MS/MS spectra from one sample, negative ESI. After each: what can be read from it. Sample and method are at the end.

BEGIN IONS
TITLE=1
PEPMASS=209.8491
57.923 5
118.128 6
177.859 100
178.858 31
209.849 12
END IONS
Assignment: Reads as inorganic or metal-containing ion. (p = 0.65). Retention 1480 s. CE 21.5.

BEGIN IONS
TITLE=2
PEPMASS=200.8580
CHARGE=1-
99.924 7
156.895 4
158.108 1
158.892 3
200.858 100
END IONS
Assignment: Reads as inorganic or metal-containing ion. (p = 0.80). Retention 1481 s. CE 21.5.

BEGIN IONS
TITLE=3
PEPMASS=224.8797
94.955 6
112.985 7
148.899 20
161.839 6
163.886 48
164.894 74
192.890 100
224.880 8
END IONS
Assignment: Reads as inorganic or metal-containing ion. (p = 0.80). Retention 1481 s. CE 21.5.

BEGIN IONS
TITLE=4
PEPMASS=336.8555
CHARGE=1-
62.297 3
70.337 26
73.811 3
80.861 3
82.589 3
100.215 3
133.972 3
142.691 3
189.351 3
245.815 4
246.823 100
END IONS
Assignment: Reads as inorganic or metal-containing ion. This scan alone may not settle the call. (p = 0.78). Retention 1481 s. CE 21.5.

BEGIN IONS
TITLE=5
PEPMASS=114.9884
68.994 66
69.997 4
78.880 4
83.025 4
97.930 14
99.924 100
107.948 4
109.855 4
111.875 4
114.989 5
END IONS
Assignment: Reads as inorganic or metal-containing ion. This scan alone may not settle the call. (p = 0.78) The spectrum may be mixed. Retention 1482 s. CE 21.5.

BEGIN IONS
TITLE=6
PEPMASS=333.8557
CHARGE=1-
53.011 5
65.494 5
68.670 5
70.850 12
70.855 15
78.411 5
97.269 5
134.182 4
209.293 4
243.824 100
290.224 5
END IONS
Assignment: Reads as inorganic or metal-containing ion. This scan alone may not settle the call. (p = 0.78). Retention 1482 s. CE 21.5.

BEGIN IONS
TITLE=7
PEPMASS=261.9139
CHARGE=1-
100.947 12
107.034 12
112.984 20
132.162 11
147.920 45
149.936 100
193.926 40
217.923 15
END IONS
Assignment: Reads as inorganic or metal-containing ion. (p = 0.80). Retention 1482 s. CE 21.5.

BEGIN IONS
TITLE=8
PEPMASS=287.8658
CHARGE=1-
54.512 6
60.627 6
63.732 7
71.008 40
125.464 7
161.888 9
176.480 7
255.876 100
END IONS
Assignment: Reads as inorganic or metal-containing ion. (p = 0.80). Retention 1484 s. CE 21.5.

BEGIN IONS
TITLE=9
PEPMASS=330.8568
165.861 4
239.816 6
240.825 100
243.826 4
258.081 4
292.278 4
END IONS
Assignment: Reads as inorganic or metal-containing ion. (p = 0.65). Retention 1485 s. CE 21.5.

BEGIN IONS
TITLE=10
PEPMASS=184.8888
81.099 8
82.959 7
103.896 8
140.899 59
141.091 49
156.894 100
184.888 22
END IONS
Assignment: Losses from the precursor: CO to 156.894, CO2 to 140.899. Retention 1485 s. CE 21.5.

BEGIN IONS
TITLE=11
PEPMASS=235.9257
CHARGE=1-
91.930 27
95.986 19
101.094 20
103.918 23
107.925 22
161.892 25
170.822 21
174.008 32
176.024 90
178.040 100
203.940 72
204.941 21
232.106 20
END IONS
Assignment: Reads as inorganic or metal-containing ion. This scan alone may not settle the call. (p = 0.78) The spectrum may be mixed. Retention 1485 s. CE 21.5.

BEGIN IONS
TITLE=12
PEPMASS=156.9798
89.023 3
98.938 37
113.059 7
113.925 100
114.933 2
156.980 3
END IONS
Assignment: Reads as inorganic or metal-containing ion. (p = 0.80). Retention 1486 s. CE 21.5.

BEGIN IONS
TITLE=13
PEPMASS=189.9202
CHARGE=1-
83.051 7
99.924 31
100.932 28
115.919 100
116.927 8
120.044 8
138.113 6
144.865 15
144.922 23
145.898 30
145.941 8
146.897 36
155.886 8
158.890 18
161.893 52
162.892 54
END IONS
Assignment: Reads as inorganic or metal-containing ion. (p = 0.80). Retention 1486 s. CE 21.5.

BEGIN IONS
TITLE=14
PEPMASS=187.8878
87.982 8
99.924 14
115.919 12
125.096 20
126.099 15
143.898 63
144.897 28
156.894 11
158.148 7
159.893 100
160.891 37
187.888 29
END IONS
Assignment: Reads as inorganic or metal-containing ion. (p = 0.80). Retention 1486 s. CE 21.5.

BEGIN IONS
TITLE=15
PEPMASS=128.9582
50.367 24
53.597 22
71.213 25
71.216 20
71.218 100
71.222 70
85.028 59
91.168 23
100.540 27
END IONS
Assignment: Reads as inorganic or metal-containing ion. This scan alone may not settle the call. (p = 0.78) The spectrum may be mixed. Retention 1486 s. CE 21.5.

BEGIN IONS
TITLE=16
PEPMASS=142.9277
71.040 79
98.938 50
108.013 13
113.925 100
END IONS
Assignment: Reads as inorganic or metal-containing ion. (p = 0.80). Retention 1487 s. CE 21.5.

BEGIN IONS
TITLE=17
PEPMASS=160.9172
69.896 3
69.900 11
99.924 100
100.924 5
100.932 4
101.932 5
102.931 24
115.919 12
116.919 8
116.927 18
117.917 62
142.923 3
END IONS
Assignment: Reads as inorganic or metal-containing ion. (p = 0.80) The spectrum may be mixed. Retention 1487 s. CE 21.5.

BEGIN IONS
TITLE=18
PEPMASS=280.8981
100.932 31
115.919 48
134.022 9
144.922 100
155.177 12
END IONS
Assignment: Reads as inorganic or metal-containing ion. (p = 0.80). Retention 1487 s. CE 21.5.

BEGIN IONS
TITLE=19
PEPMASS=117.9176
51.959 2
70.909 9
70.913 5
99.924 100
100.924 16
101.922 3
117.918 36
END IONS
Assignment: Reads as inorganic or metal-containing ion. (p = 0.80) The spectrum may be mixed. Retention 1488 s. CE 21.5.

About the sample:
Species: Solanum lycopersicum
MS platform: Thermo Q Exactive Plus Orbitrap
Strain: Moneymaker
Method: C30 reversed phase, negative mode
Extract: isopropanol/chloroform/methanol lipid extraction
Treatment: control (no waterlogging)
Material: roots
Project: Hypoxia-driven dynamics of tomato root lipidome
